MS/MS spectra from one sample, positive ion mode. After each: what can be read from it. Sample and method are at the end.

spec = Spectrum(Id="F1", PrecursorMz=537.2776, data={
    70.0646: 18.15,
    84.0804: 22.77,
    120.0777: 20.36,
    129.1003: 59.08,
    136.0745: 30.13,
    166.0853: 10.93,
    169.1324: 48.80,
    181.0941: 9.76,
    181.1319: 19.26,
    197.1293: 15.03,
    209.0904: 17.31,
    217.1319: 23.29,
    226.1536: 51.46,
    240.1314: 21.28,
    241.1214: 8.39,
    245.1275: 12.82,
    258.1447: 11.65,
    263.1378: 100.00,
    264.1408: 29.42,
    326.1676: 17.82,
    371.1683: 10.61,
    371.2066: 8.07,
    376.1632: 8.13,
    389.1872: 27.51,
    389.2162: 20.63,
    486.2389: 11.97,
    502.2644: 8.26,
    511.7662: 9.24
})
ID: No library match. Formula: undetermined. By mass alone: 84.0804 C5H10N+, 70.0646 C4H8N+. Possible markers: 84.0804 (lysine or pipecolate immonium), 70.0646 (proline immonium). RT = 4.2 min

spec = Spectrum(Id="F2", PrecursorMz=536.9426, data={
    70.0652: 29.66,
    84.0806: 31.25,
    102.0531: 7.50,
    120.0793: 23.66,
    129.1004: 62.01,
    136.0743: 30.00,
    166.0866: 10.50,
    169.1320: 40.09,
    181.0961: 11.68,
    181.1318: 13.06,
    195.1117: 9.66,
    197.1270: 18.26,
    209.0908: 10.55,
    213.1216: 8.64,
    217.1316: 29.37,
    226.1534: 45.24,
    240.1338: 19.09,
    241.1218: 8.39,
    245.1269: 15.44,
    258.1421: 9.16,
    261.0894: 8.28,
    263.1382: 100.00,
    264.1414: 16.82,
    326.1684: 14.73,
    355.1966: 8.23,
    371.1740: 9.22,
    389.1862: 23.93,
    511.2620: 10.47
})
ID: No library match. Formula: undetermined. By mass alone: 102.0531 C4H8NO2+, 84.0806 C5H10N+, 70.0652 C4H8N+. Possible markers: 84.0806 (lysine or pipecolate immonium), 70.0652 (proline immonium). RT = 4.2 min

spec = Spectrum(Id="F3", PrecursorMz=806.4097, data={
    120.0791: (7.55, "C8H10N+"),
    141.1016: 1.93,
    169.0958: (5.57, "C8H13N2O2+"),
    217.1327: (13.34, "C13H17N2O+"),
    219.1477: (6.62, "C13H19N2O+"),
    226.1536: 1.82,
    245.1119: 100.00,
    246.1151: 11.43,
    247.1424: (13.12, "C14H19N2O2+"),
    263.1377: 8.47,
    288.1701: 2.77,
    296.1587: 3.64,
    316.1634: 8.99,
    318.1792: 7.99,
    319.1823: 3.02,
    392.1803: 9.53,
    393.1869: 3.29,
    415.2343: 6.31,
    420.2285: 2.68,
    489.2337: 34.45,
    490.2370: 11.96,
    491.2381: 1.94,
    534.3076: 5.07,
    560.2722: 13.62,
    561.2721: 4.59,
    562.2986: 7.84,
    563.3038: 4.01,
    806.4082: (11.99, "C41H56N7O10+ precursor")
})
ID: [M+H]+ of C41H55N7O10; a weak lead is CC(NC(=O)C(NC(=O)C(N)Cc1ccccc1)C(C)C)C(=O)N1CCCC1C(=O)NC(Cc1ccccc1)C(=O)N1CCCC1C(=O)NC(CCC(=O)O)C(=O)O or something close to it. Class: Carboxylic acids and derivatives. Confidence 0.59. RT = 4.2 min.
Candidates for C41H55N7O10 [M+H]+, with the chance of each: CC(NC(=O)C(NC(=O)C(N)Cc1ccccc1)C(C)C)C(=O)N1CCCC1C(=O)NC(Cc1ccccc1)C(=O)N1CCCC1C(=O)NC(CCC(=O)O)C(=O)O 59% | not listed 41%

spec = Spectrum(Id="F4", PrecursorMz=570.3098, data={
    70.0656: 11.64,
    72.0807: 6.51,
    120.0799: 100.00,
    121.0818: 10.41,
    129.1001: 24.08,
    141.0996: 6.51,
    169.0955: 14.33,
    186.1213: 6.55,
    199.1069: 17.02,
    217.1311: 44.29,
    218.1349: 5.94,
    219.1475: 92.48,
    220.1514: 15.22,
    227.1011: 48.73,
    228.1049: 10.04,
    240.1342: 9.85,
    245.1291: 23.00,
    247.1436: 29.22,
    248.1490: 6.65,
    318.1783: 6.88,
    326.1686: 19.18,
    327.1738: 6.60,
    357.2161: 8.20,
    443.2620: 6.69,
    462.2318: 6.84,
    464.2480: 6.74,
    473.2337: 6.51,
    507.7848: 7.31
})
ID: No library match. Formula: undetermined. By mass alone: 72.0807 C4H10N+, 70.0656 C4H8N+. RT = 4.3 min

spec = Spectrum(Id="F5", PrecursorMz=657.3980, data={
    70.0643: 2.36,
    126.0535: 2.91,
    169.1319: 3.16,
    171.1463: 6.31,
    195.1104: 2.54,
    197.1296: (4.20, "C15H17+"),
    199.1418: (16.38, "C10H19N2O2+"),
    200.1460: 2.08,
    263.1379: 43.46,
    264.1405: 6.24,
    298.2061: 2.60,
    360.1906: 100.00,
    361.1950: 23.85,
    362.1936: 3.22,
    395.2636: 4.29,
    459.2574: (4.82, "C24H35N4O5+ loss of C10H18N2O2"),
    460.2656: 2.39,
    655.3505: 2.45,
    657.4058: 1.62
})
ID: [M+H]+ of C34H52N6O7; probably CC(C)C(N)C(=O)NC(C(=O)NC(C(=O)N1CCCC1C(=O)N1CCCC1C(=O)NC(Cc1ccccc1)C(=O)O)C(C)C)C(C)C or a near isomer. Class: Polypeptides. Confidence 0.72. RT = 4.3 min.
Candidates for C34H52N6O7 [M+H]+, with the chance of each: CC(C)C(N)C(=O)NC(C(=O)NC(C(=O)N1CCCC1C(=O)N1CCCC1C(=O)NC(Cc1ccccc1)C(=O)O)C(C)C)C(C)C 72% | not listed 28%

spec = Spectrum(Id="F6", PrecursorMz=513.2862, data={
    70.0651: (16.00, "C4H8N+"),
    72.0815: (5.68, "C4H10N+"),
    84.0447: (5.28, "C4H6NO+"),
    101.0711: (5.08, "C4H9N2O+"),
    120.0791: (30.93, "C8H10N+"),
    126.0533: (5.95, "C6H8NO2+"),
    148.0593: 5.28,
    167.1170: (5.71, "C9H15N2O+"),
    171.1482: (36.16, "C9H19N2O+"),
    195.1106: (19.06, "C10H15N2O2+"),
    199.1428: (5.01, "C10H19N2O2+"),
    209.0893: (7.46, "C10H13N2O3+"),
    217.1316: (36.30, "C13H17N2O+"),
    245.1136: 100.00,
    246.1182: 14.72,
    342.1813: 45.78,
    343.1842: 17.85,
    358.2089: 19.59,
    359.2131: 8.44,
    375.2375: 5.58,
    389.2182: 5.38,
    427.2687: (14.93, "C24H35N4O3+ loss of C2H2N2O2"),
    428.2705: 5.85,
    455.2656: (40.58, "C25H35N4O4+ loss of CH2N2O"),
    456.2688: 13.51,
    472.2894: 12.88,
    473.2934: 5.51,
    486.2689: (7.63, "C25H36N5O5+ loss of HCN")
})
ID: Best ion formula, uncertain: C26H37N6O5+. The call may need more than this one scan. Confidence 0.62. RT = 4.3 min.
Candidates for C26H36N6O5 [M+H]+, with the chance of each: Angiotensin I/II (5-8), CCC(C)C(N)C(=O)NC(Cc1cnc[nH]1)C(=O)N1CCCC1C(=O)NC(Cc1ccccc1)C(=O)O 29% | CC(C)CC(N)C(=O)NC(Cc1cnc[nH]1)C(=O)N1CCCC1C(=O)NC(Cc1ccccc1)C(=O)O (in silico) 3% | not listed 68%

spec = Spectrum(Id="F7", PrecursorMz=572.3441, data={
    70.0657: 3.40,
    72.0805: 3.37,
    120.0788: (10.46, "C8H10N+"),
    121.0840: 3.27,
    126.0540: (8.23, "C6H8NO2+"),
    167.1153: 3.01,
    169.1328: (30.25, "C9H17N2O+"),
    195.1102: (8.00, "C10H15N2O2+"),
    197.1276: (21.01, "C10H17N2O2+"),
    217.1306: (23.33, "C13H17N2O+"),
    218.1350: 3.01,
    245.1306: (9.01, "C19H17+"),
    246.1301: 2.48,
    263.1352: 4.38,
    279.1696: 17.05,
    342.1810: (5.62, "C19H24N3O3+"),
    360.1913: (5.06, "C19H26N3O4+"),
    376.2230: 37.28,
    377.2271: 10.46,
    441.2451: 3.27,
    442.2192: 2.74,
    473.2749: (100.00, "C25H37N4O5+ loss of C5H9NO"),
    474.2784: 28.81,
    475.2823: 7.09,
    525.2515: 2.55,
    561.2540: 2.71,
    572.3446: (11.21, "C30H46N5O6+ precursor")
})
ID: [M+H]+ of C30H45N5O6; a weak lead is CC(C)CC(NC(=O)C(Cc1ccccc1)NC(=O)C1CCCN1C(=O)C1CCCN1C(=O)C(N)C(C)C)C(=O)O or something close to it. Class: Polypeptides. Confidence 0.55. RT = 4.3 min.
Candidates for C30H45N5O6 [M+H]+, with the chance of each: CC(C)CC(NC(=O)C(Cc1ccccc1)NC(=O)C1CCCN1C(=O)C1CCCN1C(=O)C(N)C(C)C)C(=O)O 55% | CCC(C)C(NC(=O)C(Cc1ccccc1)NC(=O)C1CCCN1C(=O)C1CCCN1C(=O)C(N)C(C)C)C(=O)O (in silico) 5% | not listed 40%

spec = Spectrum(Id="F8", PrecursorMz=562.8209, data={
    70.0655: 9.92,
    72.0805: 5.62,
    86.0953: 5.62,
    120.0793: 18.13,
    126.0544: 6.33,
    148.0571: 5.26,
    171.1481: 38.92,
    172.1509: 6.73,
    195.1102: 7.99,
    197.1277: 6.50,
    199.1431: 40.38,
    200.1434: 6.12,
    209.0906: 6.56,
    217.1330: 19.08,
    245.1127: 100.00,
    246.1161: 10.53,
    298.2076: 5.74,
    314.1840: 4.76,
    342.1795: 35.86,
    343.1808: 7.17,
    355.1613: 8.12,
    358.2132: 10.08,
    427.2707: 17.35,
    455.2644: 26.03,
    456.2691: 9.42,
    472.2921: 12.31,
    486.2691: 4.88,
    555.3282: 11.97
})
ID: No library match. Formula: undetermined. By mass alone: 86.0953 C5H12N+, 72.0805 C4H10N+, 70.0655 C4H8N+. RT = 4.6 min

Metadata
Source given for the study: food metagenome
Acquired on: maXis
Extract: ethanol-water (19:1)
Material: sweet Provolone cheese
Method: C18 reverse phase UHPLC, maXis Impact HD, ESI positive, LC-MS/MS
Data set: GFOP - Food - Italy - Italy plate1
